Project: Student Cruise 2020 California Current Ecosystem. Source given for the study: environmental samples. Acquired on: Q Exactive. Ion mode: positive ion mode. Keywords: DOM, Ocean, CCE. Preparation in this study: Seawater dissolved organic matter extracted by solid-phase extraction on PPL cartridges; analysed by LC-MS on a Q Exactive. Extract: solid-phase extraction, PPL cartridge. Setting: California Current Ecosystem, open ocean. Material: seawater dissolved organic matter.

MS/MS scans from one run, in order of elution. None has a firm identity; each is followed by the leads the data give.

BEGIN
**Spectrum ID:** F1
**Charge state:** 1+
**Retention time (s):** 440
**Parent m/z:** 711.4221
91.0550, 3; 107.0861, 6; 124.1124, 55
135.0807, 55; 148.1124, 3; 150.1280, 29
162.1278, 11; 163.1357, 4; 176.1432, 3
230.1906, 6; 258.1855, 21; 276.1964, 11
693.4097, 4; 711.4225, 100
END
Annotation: Small ions: 150.1280 C10H16N+, 135.0807 C9H11O+, 124.1124 C8H14N+, 107.0861 C8H11+.

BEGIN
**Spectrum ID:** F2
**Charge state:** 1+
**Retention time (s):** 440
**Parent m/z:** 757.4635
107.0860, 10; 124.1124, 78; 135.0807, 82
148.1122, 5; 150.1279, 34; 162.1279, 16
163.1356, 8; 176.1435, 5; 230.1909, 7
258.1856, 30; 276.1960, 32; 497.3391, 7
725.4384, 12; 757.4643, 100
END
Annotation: Losses from the precursor: CH4O to 725.4384. Small ions: 150.1279 C10H16N+, 148.1122 C10H14N+, 135.0807 C9H11O+, 124.1124 C8H14N+, 107.0860 C8H11+.

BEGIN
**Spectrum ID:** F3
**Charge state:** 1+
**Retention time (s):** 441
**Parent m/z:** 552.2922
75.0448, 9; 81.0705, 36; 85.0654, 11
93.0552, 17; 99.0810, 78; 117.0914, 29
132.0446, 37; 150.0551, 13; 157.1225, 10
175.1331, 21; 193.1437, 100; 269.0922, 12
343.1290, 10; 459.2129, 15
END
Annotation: Best ion formula, uncertain: C27H42N3O9+. (p = 0.69).
Peaks:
193.1437 C9H21O4+
175.1331 C9H19O3+
157.1225 C9H17O2+
150.0551 C8H8NO2+
132.0446 C8H6NO+
117.0914 C6H13O2+
99.0810 C6H11O+
93.0552 C3H9O3+
85.0654 C5H9O+
81.0705 C6H9+
75.0448 C3H7O2+

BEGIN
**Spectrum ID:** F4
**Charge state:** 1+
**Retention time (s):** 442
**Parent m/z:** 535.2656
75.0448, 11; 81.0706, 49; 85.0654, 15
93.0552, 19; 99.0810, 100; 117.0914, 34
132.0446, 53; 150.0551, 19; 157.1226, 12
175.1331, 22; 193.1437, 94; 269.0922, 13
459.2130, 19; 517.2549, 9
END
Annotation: C27H39N2O9+; most likely C27H38N2O9 as [M+H]+. No structure assigned. (p = 0.76).
Peaks:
193.1437 C9H21O4+
175.1331 C9H19O3+
157.1226 C9H17O2+
150.0551 C8H8NO2+
132.0446 C8H6NO+
117.0914 C6H13O2+
99.0810 C6H11O+
93.0552 C3H9O3+
85.0654 C5H9O+
81.0706 C6H9+
75.0448 C3H7O2+

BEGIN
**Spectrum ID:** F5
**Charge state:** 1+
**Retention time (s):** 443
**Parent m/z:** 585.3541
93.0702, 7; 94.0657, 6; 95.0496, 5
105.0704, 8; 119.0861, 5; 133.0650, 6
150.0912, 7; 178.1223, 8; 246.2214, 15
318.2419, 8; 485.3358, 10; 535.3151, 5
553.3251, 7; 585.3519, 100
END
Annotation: Small ions: 133.0650 C9H9O+, 119.0861 C9H11+, 105.0704 C8H9+, 95.0496 C6H7O+, 94.0657 C6H8N+, 93.0702 C7H9+.

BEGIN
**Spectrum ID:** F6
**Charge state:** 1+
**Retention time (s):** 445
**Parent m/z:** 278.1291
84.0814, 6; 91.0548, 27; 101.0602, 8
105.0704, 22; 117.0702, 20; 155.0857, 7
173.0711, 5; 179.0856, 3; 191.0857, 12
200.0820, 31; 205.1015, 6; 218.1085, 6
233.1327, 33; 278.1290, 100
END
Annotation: Ion formula C17H16N3O+; adduct and structure open. A better scan would help confirm this. (p = 0.98).
Peaks:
278.1290 C17H16N3O+ precursor
205.1015 C16H13+
200.0820 C11H10N3O+
191.0857 C15H11+
179.0856 C14H11+
173.0711 C10H9N2O+
155.0857 C12H11+
117.0702 C9H9+
105.0704 C8H9+
91.0548 C7H7+
84.0814 C5H10N+

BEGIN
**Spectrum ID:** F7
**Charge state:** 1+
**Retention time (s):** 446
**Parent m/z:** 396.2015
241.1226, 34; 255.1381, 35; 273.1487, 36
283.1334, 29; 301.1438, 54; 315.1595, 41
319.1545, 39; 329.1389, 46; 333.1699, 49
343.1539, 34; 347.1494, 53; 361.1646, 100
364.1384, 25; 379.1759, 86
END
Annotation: C20H30NO7+; most likely C20H26O7 as [M+NH4]+. No structure assigned. (p = 0.98).
Peaks:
379.1759 C20H27O7+
347.1494 C19H23O6+
329.1389 C19H21O5+
319.1545 C18H23O5+
315.1595 C19H23O4+
301.1438 C18H21O4+
283.1334 C18H19O3+
273.1487 C17H21O3+
255.1381 C17H19O2+

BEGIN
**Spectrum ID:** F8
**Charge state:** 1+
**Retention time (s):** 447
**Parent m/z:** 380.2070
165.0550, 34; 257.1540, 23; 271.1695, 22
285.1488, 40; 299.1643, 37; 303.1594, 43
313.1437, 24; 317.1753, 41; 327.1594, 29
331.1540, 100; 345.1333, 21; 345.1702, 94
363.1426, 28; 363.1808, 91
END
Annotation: C20H30NO6+; most likely C20H26O6 as [M+NH4]+. No structure assigned. (p = 0.97).
Peaks:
363.1808 C20H27O6+
345.1702 C20H25O5+
317.1753 C19H25O4+
271.1695 C18H23O2+
257.1540 C17H21O2+
165.0550 C9H9O3+

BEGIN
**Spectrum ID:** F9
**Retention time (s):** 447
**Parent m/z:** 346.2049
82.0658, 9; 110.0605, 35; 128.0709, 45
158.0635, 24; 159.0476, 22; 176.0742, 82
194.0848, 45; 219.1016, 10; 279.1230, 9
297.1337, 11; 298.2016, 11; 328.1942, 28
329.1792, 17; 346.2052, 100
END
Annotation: Best ion formula, uncertain: C17H32NO4S+. A better scan would help confirm this. (p = 0.85).
Peaks:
346.2052 C17H32NO4S+ precursor
329.1792 C17H29O4S+
194.0848 C7H16NO3S+
176.0742 C7H14NO2S+
159.0476 C7H11O2S+
158.0635 C7H12NOS+
128.0709 C6H10NO2+
110.0605 C6H8NO+
82.0658 C5H8N+

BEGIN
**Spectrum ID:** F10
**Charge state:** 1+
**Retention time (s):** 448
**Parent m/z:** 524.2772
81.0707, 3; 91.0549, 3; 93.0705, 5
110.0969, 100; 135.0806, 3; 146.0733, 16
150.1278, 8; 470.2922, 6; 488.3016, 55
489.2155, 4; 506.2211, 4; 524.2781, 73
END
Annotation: Losses from the precursor: HCl to 488.3016. Small ions: 110.0969 C7H12N+, 93.0705 C7H9+.

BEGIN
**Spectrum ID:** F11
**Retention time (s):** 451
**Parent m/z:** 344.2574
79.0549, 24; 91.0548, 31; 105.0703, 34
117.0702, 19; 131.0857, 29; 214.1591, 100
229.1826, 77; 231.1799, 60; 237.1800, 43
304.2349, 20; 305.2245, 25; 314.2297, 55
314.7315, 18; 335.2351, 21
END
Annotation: Best ion formula, uncertain: C22H34NO2+. A better scan would help confirm this. (p = 0.75).
Peaks:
229.1826 C16H23N+•
214.1591 C15H20N+
131.0857 C10H11+
117.0702 C9H9+
105.0703 C8H9+
91.0548 C7H7+
79.0549 C6H7+

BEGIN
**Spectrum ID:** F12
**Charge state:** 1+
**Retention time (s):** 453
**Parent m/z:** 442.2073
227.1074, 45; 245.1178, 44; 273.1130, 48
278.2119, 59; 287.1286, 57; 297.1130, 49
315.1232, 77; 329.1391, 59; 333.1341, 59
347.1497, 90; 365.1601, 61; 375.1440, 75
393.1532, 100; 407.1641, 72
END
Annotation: Ion formula C21H32NO9+; adduct and structure open. (p = 1.00).
Peaks:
365.1601 C19H25O7+
347.1497 C19H23O6+
333.1341 C18H21O6+
329.1391 C19H21O5+
315.1232 C18H19O5+
297.1130 C18H17O4+
278.2119 C17H28NO2+
245.1178 C15H17O3+
227.1074 C15H15O2+

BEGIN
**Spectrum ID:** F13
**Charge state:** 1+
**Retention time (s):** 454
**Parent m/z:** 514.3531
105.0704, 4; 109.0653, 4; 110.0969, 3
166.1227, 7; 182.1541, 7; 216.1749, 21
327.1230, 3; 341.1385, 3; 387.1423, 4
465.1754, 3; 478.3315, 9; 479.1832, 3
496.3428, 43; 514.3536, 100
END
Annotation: C31H48NO5+; most likely C31H47NO5 as [M+H]+. No structure assigned. (p = 0.83).
Peaks:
514.3536 C31H48NO5+ precursor
496.3428 C31H46NO4+
216.1749 C15H22N+
182.1541 C11H20NO+
166.1227 C10H16NO+
110.0969 C7H12N+
109.0653 C7H9O+
105.0704 C8H9+

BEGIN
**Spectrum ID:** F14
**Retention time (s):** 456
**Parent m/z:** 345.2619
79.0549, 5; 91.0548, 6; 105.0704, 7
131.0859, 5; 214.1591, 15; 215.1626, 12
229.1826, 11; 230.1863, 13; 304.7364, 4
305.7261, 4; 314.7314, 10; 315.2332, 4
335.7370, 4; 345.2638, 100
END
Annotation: Best ion formula, uncertain: C22H34NO2+. The selected precursor is its M+1 isotope peak.

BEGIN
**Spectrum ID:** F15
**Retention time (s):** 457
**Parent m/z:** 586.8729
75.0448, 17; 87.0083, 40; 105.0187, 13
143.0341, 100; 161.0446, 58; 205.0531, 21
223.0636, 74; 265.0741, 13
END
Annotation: Small ions: 105.0187 C3H5O4+, 87.0083 C3H3O3+, 75.0448 C3H7O2+.

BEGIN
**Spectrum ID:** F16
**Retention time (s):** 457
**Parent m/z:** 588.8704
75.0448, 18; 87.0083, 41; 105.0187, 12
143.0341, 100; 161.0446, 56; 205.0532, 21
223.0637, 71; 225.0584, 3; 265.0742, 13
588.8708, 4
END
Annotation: Small ions: 105.0187 C3H5O4+, 87.0083 C3H3O3+, 75.0448 C3H7O2+.

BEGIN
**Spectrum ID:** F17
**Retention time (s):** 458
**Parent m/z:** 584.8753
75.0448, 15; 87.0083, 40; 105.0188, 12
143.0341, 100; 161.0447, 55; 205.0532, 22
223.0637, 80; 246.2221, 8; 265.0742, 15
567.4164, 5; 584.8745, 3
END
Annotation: Small ions: 105.0188 C3H5O4+, 87.0083 C3H3O3+, 75.0448 C3H7O2+.

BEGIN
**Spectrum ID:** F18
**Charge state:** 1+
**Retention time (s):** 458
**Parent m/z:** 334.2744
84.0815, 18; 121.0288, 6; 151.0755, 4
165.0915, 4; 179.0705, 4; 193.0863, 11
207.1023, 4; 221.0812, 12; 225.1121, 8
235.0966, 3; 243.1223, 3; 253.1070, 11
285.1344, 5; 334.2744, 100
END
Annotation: Small ions: 84.0815 C5H10N+. Possible markers: 84.0815 (lysine or pipecolate immonium).

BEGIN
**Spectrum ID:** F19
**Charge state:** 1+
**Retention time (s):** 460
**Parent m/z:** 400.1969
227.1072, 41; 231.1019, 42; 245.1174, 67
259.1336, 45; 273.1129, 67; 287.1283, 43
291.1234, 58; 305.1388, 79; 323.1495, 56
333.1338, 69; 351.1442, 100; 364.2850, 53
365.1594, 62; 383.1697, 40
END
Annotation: C19H30NO8+; most likely C19H26O8 as [M+NH4]+. No structure assigned. (p = 0.98).
Peaks:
333.1338 C18H21O6+
323.1495 C17H23O6+
305.1388 C17H21O5+
291.1234 C16H19O5+
287.1283 C17H19O4+
273.1129 C16H17O4+
259.1336 C16H19O3+

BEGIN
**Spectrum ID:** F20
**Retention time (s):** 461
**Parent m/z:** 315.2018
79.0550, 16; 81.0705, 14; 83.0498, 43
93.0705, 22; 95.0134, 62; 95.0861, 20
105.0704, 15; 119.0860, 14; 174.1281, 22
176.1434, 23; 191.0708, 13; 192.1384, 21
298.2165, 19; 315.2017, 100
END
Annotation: Small ions: 105.0704 C8H9+, 95.0861 C7H11+, 95.0134 C5H3O2+, 93.0705 C7H9+, 83.0498 C5H7O+, 81.0705 C6H9+, 79.0550 C6H7+.

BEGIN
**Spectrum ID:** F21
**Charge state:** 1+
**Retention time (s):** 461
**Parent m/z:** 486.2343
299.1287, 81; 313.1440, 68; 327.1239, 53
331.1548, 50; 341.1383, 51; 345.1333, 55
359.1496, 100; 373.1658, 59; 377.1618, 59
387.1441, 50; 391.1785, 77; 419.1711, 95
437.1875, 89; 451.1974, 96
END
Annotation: C23H36NO10+; most likely C23H32O10 as [M+NH4]+. No structure assigned.

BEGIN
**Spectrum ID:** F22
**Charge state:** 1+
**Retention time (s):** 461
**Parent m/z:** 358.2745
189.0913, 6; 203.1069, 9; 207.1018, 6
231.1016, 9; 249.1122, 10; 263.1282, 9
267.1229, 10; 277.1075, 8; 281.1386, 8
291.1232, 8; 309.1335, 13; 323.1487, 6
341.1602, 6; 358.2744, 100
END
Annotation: Unknown.

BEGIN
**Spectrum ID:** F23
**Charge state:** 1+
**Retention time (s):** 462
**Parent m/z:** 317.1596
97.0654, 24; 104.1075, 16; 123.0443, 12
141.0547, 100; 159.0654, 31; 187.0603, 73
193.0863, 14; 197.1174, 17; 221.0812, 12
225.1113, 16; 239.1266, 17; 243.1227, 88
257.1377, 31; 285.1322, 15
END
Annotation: C15H25O7+; most likely C15H24O7 as [M+H]+. No structure assigned. (p = 0.89).
Peaks:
221.0812 C12H13O4+
197.1174 C11H17O3+
187.0603 C8H11O5+
159.0654 C7H11O4+
141.0547 C7H9O3+
123.0443 C7H7O2+
97.0654 C6H9O+

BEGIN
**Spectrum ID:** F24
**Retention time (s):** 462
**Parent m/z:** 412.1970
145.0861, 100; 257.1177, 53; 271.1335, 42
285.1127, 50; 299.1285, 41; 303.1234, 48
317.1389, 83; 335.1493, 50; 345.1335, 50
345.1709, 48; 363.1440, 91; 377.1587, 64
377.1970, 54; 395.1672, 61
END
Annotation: C20H30NO8+; most likely C20H26O8 as [M+NH4]+. No structure assigned.

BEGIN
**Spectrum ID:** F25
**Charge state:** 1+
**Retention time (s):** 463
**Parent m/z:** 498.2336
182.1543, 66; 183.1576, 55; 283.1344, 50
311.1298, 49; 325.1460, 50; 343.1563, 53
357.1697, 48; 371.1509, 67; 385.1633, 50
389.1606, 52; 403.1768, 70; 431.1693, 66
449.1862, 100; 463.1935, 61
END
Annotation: Ion formula C24H36NO10+; adduct and structure open. (p = 1.00).
Peaks:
403.1768 C22H27O7+
389.1606 C21H25O7+
371.1509 C21H23O6+
182.1543 C11H20NO+

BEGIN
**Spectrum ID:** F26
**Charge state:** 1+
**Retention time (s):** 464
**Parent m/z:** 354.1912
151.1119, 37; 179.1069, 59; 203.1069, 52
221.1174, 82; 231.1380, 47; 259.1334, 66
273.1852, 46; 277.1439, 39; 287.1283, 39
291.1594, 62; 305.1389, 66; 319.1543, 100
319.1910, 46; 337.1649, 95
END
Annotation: Ion formula C18H28NO6+; adduct and structure open. (p = 0.99).
Peaks:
305.1389 C17H21O5+
291.1594 C17H23O4+
287.1283 C17H19O4+
277.1439 C16H21O4+
259.1334 C16H19O3+
231.1380 C15H19O2+
221.1174 C13H17O3+
203.1069 C13H15O2+
179.1069 C11H15O2+
151.1119 C10H15O+

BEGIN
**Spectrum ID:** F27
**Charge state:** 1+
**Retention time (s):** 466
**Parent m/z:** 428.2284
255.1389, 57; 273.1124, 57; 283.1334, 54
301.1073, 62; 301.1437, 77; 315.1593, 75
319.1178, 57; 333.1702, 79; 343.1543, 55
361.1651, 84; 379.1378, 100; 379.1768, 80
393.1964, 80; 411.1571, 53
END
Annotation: C21H34NO8+; most likely C21H30O8 as [M+NH4]+. No structure assigned.

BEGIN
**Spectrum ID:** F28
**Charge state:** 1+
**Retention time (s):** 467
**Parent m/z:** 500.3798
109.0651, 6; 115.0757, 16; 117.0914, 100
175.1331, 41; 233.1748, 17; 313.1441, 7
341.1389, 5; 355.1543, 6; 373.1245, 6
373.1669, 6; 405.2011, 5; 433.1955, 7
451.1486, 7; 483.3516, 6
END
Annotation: [M+NH4]+ of C24H50O9; probably PPG (8), CC(O)COC(C)COC(C)COC(C)COC(C)COC(C)COC(C)COC(C)CO or a near isomer. Class: Organooxygen compounds. (p = 0.79).
Structure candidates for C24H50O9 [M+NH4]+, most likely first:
PPG (8), CC(O)COC(C)COC(C)COC(C)COC(C)COC(C)COC(C)COC(C)CO (0.21)
not listed (0.79)
Peaks:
233.1748 C12H25O4+
175.1331 C9H19O3+
117.0914 C6H13O2+
115.0757 C6H11O2+
109.0651 C7H9O+

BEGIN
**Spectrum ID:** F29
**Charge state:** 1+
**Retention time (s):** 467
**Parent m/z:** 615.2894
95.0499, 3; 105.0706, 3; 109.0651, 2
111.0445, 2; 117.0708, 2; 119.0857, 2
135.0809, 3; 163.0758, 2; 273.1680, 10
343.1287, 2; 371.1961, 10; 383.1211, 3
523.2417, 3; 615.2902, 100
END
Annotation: C30H44N2NaO10+; most likely C30H44N2O10 as [M+Na]+. No structure assigned. Another ion of the same compound would help confirm this. (p = 0.76).
Peaks:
615.2902 C30H44N2NaO10+ precursor
523.2417 C24H38NNaO10+•
383.1211 C15H22NNaO9+•
371.1961 C19H28N2NaO4+
343.1287 C16H20N2NaO5+
273.1680 C12H26NaO5+
163.0758 C10H11O2+
135.0809 C9H11O+
119.0857 C9H11+
117.0708 C9H9+
111.0445 C6H7O2+
109.0651 C7H9O+
105.0706 C8H9+
95.0499 C6H7O+
